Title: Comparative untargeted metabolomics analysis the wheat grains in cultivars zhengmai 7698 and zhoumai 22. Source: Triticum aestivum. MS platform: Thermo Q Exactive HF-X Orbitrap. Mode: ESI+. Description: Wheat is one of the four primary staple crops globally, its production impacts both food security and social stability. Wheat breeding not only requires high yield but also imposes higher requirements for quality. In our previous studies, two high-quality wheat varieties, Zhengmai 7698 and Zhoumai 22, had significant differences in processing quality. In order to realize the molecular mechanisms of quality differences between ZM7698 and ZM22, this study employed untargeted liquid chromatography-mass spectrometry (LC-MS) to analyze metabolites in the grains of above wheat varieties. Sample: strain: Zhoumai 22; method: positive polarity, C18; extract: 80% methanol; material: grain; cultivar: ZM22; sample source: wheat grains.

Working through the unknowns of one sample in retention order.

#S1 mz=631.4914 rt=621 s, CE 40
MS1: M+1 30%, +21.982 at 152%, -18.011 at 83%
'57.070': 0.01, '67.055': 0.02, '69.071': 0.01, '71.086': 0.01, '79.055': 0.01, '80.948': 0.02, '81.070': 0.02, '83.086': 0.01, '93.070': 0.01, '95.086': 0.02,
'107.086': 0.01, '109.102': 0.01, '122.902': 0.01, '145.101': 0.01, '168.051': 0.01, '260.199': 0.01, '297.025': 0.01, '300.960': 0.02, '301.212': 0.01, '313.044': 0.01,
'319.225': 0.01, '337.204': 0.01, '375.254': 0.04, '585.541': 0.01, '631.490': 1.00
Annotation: Ion formula C37H68NaO6+; adduct and structure open. Likely class: Glycerolipids. This scan alone may not settle the call.

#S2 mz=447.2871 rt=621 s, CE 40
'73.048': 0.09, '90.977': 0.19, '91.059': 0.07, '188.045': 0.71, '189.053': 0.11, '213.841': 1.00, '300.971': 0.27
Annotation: Best ion formula, uncertain: C28H40NaO3+. This scan alone may not settle the call. The spectrum may be mixed.

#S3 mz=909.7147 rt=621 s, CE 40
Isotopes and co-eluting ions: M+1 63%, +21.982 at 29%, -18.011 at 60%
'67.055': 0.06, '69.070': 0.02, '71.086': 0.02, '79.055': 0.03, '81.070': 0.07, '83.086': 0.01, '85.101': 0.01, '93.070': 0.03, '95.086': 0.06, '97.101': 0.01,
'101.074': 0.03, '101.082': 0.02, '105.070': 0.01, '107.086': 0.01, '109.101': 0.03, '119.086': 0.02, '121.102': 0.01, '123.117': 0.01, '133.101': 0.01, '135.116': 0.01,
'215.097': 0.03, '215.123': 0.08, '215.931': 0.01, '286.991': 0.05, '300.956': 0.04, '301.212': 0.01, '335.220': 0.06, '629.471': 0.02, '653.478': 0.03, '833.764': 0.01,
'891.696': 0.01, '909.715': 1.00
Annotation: Assigned ions: 335.220 C18H32NaO4+, 81.070 C6H9+. Best ion formula, uncertain: C55H98NaO8+.

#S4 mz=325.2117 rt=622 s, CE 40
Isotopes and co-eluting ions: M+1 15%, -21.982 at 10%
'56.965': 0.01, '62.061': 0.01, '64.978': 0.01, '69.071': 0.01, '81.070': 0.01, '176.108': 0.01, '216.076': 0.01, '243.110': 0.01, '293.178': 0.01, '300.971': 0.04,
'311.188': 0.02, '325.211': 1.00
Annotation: Fragments with one fitting formula: 81.070 C6H9+, 62.061 C2H8NO+.

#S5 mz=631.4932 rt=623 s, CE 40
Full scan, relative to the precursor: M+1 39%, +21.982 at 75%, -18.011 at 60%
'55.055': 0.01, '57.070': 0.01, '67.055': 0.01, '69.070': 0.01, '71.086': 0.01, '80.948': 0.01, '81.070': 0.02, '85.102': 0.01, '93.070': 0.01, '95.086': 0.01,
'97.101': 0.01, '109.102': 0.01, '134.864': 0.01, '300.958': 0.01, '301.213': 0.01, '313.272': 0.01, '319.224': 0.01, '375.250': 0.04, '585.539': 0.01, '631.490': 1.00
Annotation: Best ion formula, uncertain: C37H68NaO6+.

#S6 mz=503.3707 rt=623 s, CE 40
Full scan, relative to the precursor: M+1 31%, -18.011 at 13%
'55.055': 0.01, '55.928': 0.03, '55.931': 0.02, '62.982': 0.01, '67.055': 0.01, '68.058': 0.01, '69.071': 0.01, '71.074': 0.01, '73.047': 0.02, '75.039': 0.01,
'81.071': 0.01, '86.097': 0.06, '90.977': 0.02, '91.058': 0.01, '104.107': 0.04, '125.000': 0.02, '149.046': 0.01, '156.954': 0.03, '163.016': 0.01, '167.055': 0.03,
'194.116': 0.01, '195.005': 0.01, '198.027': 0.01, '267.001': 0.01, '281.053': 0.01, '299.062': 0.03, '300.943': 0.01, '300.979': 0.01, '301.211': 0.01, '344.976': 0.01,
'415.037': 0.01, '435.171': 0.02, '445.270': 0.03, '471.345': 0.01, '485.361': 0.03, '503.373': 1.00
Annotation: Precursor loses H2O to 485.361. Fragments with one fitting formula: 104.107 C5H14NO+, 86.097 C5H12N+, 67.055 C5H7+.

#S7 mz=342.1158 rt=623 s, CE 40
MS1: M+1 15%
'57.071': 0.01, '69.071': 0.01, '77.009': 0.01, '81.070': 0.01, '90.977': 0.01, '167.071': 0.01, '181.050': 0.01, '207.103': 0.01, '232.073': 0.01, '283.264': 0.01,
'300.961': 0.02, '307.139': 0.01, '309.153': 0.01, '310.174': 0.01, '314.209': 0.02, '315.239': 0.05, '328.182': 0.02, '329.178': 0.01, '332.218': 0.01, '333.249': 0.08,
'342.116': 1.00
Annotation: Fragments with one fitting formula: 81.070 C6H9+, 69.071 C5H9+.

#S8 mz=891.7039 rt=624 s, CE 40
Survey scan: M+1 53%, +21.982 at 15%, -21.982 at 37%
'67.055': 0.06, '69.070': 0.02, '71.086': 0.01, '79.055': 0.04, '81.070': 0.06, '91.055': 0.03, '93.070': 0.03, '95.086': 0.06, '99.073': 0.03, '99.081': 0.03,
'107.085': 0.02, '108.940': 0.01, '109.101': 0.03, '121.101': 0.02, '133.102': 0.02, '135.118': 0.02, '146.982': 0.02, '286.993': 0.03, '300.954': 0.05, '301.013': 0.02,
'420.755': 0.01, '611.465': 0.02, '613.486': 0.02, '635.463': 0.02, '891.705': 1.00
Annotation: Fragment formulas: 95.086 C7H11+, 81.070 C6H9+, 67.055 C5H7+. Ion C55H96NaO7+, likely [M+Na]+ of C55H96O7; structure open.

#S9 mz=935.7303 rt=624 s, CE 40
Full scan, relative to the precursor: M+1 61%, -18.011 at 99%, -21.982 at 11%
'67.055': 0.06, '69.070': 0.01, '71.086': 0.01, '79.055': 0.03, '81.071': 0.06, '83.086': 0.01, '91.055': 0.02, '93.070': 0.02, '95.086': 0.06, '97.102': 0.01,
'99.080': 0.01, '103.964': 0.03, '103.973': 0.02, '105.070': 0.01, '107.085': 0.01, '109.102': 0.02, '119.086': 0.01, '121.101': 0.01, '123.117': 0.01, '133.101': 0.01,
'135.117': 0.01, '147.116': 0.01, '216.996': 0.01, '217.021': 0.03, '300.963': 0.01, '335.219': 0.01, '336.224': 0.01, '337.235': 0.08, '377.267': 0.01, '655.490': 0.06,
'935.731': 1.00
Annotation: Fragment formulas: 337.235 C18H34NaO4+, 109.102 C8H13+, 95.086 C7H11+, 81.071 C6H9+, 79.055 C6H7+, 67.055 C5H7+. Best ion formula, uncertain: C57H100NaO8+.

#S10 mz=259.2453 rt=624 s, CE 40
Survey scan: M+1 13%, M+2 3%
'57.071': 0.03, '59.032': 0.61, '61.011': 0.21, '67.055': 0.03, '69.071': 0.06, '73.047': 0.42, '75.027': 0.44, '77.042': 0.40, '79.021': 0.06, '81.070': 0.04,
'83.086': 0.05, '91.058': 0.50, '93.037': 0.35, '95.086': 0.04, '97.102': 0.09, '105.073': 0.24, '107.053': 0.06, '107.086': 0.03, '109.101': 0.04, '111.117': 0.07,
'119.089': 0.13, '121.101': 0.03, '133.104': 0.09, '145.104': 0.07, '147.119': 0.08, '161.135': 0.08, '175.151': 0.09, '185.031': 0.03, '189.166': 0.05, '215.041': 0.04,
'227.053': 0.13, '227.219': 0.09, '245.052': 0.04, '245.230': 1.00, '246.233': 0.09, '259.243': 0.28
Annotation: Not annotated.

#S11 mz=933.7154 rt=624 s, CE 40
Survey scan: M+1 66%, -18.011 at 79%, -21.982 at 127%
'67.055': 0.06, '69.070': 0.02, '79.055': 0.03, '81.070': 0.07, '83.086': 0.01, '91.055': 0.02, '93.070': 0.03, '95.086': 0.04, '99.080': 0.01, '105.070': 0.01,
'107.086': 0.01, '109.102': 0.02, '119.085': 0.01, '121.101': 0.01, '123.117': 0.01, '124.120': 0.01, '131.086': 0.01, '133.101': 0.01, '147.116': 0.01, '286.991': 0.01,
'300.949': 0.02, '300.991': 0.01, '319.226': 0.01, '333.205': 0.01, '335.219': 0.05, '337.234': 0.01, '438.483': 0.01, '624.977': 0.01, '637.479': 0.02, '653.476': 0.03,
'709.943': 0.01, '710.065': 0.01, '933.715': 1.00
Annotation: Main product ions: 653.476 C39H66NaO6+, 95.086 C7H11+, 93.070 C7H9+, 81.070 C6H9+, 79.055 C6H7+, 67.055 C5H7+. Best ion formula, uncertain: C57H98NaO8+.

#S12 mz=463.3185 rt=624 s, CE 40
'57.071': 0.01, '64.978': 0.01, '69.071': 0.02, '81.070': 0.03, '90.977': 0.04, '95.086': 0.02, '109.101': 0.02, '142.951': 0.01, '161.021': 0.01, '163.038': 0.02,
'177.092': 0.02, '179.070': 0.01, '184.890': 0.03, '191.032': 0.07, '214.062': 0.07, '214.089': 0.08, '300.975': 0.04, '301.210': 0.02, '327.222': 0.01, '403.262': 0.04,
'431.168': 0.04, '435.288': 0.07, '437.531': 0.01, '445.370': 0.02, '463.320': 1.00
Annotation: Precursor loses C2H4 to 435.288. Best ion formula, uncertain: C29H44NaO3+. Another ion of the same compound would help confirm this. The spectrum may be mixed.

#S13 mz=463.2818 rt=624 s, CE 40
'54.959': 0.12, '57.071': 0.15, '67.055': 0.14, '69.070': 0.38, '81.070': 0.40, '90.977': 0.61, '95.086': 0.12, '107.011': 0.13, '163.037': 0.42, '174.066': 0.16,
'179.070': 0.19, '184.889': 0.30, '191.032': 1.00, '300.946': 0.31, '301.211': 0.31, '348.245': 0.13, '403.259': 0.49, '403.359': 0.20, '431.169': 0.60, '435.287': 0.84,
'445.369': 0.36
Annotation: Fragments with one fitting formula: 81.070 C6H9+, 69.070 C5H9+, 57.071 C4H9+. The spectrum may be mixed.

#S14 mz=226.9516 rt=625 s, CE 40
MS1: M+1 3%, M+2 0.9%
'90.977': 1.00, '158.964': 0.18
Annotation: Probably not a sample metabolite as such: salt cluster ion, C3HO4F3Na3+.

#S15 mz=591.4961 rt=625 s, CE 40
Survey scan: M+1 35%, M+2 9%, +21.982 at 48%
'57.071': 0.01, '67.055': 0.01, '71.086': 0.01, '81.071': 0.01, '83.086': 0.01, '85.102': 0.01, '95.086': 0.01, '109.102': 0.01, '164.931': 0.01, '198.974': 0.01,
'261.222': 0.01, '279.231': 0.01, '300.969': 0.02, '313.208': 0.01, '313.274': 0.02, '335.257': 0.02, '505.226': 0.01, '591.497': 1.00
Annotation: Assigned ions: 335.257 C19H36NaO3+, 313.274 C19H37O3+, 57.071 C4H9+. Ion C35H68NaO5+, likely [M+Na]+ of C35H68O5; structure open. Likely class: Glycerolipids.

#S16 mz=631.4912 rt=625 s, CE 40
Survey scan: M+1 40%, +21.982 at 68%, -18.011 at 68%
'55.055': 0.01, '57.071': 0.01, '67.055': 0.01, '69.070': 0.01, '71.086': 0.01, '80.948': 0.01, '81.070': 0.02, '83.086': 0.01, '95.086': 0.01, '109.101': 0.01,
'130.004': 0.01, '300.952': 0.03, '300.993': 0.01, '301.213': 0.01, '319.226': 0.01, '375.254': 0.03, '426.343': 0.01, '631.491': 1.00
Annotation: Ion formula C37H68NaO6+; adduct and structure open. This scan alone may not settle the call.
